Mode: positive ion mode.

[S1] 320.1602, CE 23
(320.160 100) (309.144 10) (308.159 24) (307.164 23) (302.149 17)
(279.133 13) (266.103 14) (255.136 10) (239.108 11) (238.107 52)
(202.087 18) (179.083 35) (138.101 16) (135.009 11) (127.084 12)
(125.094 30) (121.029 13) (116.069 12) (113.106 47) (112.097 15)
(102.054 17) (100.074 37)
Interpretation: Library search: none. Formula: undetermined. Precursor loses H2O to 302.149. Low-mass fragments fit 138.101 C7H12N3+, 116.069 C5H10NO2+, 113.106 C6H13N2+, 102.054 C4H8NO2+. RT 912 s.

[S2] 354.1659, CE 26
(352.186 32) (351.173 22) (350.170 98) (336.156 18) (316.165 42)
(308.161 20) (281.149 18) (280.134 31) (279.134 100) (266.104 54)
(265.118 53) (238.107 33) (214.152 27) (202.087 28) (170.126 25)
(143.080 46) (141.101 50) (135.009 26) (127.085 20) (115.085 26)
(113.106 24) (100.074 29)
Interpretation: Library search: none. Formula: undetermined. Precursor loses H2O to 336.156, CH2O2 to 308.161, C2H5NO2 to 279.134. Low-mass fragments fit 143.080 C6H11N2O2+, 115.085 C5H11N2O+, 113.106 C6H13N2+. RT 912 s.

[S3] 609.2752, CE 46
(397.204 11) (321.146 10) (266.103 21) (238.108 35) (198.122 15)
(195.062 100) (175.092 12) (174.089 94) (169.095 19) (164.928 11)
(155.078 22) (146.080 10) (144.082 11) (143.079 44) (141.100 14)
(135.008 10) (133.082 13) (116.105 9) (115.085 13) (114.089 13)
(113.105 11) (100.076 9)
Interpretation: The ion is C33H41N2O9+. A better scan would help confirm this. RT 913 s.

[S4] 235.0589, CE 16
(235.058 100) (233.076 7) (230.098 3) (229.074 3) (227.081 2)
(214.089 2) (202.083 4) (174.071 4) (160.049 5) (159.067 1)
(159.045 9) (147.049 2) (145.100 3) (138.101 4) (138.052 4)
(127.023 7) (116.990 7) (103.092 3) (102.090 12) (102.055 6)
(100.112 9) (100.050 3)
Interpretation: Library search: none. Formula: undetermined. Low-mass fragments fit 100.050 C3H6N3O+. RT 915 s.

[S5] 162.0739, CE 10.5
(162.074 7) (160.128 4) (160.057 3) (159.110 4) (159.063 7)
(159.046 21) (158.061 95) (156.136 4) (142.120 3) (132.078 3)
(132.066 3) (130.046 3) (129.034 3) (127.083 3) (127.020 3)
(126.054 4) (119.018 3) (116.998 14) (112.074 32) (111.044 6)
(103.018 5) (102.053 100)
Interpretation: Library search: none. Formula: undetermined. Precursor loses C2H4O2 to 102.053. Low-mass fragments fit 102.053 C4H8NO2+. RT 915 s.

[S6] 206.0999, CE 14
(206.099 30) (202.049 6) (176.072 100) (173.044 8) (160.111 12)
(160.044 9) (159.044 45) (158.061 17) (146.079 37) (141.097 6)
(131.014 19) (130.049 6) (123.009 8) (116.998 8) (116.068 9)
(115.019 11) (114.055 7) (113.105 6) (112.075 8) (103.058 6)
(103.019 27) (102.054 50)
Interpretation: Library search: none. Formula: undetermined. Precursor loses C2H4O2 to 146.079. Low-mass fragments fit 160.111 C11H14N+, 130.049 C5H8NO3+, 102.054 C4H8NO2+. RT 916 s.

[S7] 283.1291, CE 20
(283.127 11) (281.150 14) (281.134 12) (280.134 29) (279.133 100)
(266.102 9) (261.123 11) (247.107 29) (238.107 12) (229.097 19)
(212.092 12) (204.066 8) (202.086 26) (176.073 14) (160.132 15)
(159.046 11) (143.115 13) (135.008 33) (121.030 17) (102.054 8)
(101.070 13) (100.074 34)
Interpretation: Reads as metal adduct ion. Estimated probability 0.54. RT 916 s.

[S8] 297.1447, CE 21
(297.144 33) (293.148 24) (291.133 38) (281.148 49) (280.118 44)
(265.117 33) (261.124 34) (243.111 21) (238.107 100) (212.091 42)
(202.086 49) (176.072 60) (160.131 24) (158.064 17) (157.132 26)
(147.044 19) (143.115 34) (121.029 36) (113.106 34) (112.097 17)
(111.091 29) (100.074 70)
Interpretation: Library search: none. Formula: undetermined. Precursor loses NH3 to 280.118, 2 H2O to 261.124. Low-mass fragments fit 113.106 C6H13N2+, 111.091 C6H11N2+. RT 916 s.

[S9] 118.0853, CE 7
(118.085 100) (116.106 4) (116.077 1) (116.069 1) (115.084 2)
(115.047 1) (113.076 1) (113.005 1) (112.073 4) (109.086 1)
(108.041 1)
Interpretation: The ion is C5H12NO2+. A better scan would help confirm this. RT 918 s.

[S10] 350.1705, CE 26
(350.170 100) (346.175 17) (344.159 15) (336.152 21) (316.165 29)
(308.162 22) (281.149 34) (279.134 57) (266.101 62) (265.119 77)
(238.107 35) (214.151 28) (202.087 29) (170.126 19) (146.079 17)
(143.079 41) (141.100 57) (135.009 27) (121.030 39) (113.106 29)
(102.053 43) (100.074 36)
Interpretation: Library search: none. Formula: undetermined. Low-mass fragments fit 146.079 C6H12NO3+, 143.079 C6H11N2O2+, 113.106 C6H13N2+. RT 918 s.

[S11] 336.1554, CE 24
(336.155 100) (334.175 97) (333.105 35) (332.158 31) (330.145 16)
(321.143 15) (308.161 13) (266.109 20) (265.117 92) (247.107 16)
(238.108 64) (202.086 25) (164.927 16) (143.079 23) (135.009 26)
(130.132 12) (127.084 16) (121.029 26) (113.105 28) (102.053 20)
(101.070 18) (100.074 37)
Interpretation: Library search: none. Formula: undetermined. Precursor loses CO to 308.161. Low-mass fragments fit 143.079 C6H11N2O2+, 101.070 C4H9N2O+. RT 919 s.

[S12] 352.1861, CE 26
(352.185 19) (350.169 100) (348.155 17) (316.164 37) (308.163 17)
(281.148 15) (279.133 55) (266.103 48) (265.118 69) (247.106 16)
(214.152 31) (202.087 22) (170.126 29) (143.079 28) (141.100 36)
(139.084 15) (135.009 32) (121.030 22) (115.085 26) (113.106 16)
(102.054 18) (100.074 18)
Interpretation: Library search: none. Formula: undetermined. Precursor loses 2 H2O to 316.164. Low-mass fragments fit 143.079 C6H11N2O2+, 115.085 C5H11N2O+, 113.106 C6H13N2+, 102.054 C4H8NO2+. RT 919 s.

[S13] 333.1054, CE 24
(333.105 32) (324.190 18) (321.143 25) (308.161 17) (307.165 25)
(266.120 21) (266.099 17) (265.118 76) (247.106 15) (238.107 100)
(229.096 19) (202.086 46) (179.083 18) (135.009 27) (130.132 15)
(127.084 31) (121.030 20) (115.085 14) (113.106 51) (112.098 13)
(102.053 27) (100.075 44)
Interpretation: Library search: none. Formula: undetermined. Precursor loses C3H2O3 to 247.106. Low-mass fragments fit 115.085 C5H11N2O+, 113.106 C6H13N2+. RT 920 s.

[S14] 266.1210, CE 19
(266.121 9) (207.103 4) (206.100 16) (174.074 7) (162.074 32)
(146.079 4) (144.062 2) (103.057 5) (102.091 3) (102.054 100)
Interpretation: Best ion formula, uncertain: C10H20NO7+. Estimated probability 0.70. RT 923 s.
Peak assignments: 102.054 = C4H8NO2+ (loss of C6H12O5); 162.074 = C6H12NO4+ (loss of C4H8O3); 174.074 = C7H12NO4+ (loss of C3H8O3); 206.100 = C8H16NO5+ (loss of C2H4O2); 266.121 = C10H20NO7+ (precursor)

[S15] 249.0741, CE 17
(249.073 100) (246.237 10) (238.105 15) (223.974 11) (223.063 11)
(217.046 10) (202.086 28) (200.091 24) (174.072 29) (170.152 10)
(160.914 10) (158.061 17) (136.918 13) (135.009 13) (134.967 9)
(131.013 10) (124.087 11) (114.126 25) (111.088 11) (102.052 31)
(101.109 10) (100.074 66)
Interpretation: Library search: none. Formula: undetermined. RT 923 s.

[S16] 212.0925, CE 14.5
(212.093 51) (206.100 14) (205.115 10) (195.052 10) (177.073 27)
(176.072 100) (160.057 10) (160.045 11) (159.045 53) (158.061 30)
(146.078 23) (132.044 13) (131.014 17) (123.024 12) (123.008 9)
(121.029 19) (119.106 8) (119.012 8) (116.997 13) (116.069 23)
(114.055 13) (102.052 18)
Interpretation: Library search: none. Ranked ion formulas (unconfirmed): C7H18NO4S+, score 0.10. Precursor loses 2 H2O to 176.072, 3 H2O to 158.061, C3H9NO2 to 121.029. Low-mass fragments fit 119.106 C6H15O2+. RT 923 s.

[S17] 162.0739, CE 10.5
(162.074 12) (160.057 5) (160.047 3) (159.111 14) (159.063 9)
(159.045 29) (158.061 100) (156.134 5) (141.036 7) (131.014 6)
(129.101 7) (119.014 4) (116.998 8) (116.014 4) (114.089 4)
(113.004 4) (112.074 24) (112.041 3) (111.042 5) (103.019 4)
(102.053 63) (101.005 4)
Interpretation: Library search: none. Formula: undetermined. Precursor loses C2H4O2 to 102.053. Low-mass fragments fit 102.053 C4H8NO2+. RT 923 s.

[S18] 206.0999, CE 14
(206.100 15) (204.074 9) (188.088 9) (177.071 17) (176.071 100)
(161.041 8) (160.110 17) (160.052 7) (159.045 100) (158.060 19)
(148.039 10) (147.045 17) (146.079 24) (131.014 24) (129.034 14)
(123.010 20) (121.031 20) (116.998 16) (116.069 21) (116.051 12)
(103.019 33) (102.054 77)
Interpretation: Best ion formula, uncertain: C8H16NO5+. The call may need more than this one scan. Some main peaks are unassigned, so the spectrum may be mixed. RT 924 s.

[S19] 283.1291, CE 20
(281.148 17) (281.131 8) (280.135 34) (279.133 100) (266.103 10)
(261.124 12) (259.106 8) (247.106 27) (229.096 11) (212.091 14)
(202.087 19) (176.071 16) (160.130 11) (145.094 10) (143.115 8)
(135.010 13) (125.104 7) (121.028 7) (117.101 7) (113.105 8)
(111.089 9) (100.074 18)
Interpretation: Reads as metal adduct ion. Estimated probability 0.54. RT 924 s.

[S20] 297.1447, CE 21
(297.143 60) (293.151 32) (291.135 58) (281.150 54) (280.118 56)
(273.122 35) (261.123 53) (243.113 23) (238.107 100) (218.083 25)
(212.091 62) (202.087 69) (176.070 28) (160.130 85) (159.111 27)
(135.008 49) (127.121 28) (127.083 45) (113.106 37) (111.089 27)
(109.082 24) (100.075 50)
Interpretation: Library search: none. Formula: undetermined. Precursor loses NH3 to 280.118, 2 H2O to 261.123, 3 H2O to 243.113. Low-mass fragments fit 127.121 C7H15N2+, 113.106 C6H13N2+. RT 924 s.

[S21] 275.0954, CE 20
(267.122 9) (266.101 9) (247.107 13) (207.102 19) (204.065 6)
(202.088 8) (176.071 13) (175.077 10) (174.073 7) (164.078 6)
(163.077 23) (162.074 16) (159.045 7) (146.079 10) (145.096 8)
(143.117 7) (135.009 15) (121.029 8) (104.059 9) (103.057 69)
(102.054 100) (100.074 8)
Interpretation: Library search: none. Formula: undetermined. Low-mass fragments fit 146.079 C6H12NO3+, 102.054 C4H8NO2+. RT 924 s.

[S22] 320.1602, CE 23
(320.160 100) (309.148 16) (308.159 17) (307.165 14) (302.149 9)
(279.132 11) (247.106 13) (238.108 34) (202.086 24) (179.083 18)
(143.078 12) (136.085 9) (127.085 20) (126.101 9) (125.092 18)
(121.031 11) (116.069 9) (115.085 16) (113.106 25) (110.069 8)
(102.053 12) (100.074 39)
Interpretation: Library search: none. Formula: undetermined. Precursor loses H2O to 302.149. Low-mass fragments fit 136.085 C7H10N3+, 126.101 C6H12N3+, 116.069 C5H10NO2+, 113.106 C6H13N2+, 102.053 C4H8NO2+. RT 927 s.

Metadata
Sample origin: Homo sapiens
Acquired on: Agilent 6550 QTOF
This injection: method: HILIC positive mode; material: follicular fluid; sample source: Follicular fluid; fertility status: Control
Data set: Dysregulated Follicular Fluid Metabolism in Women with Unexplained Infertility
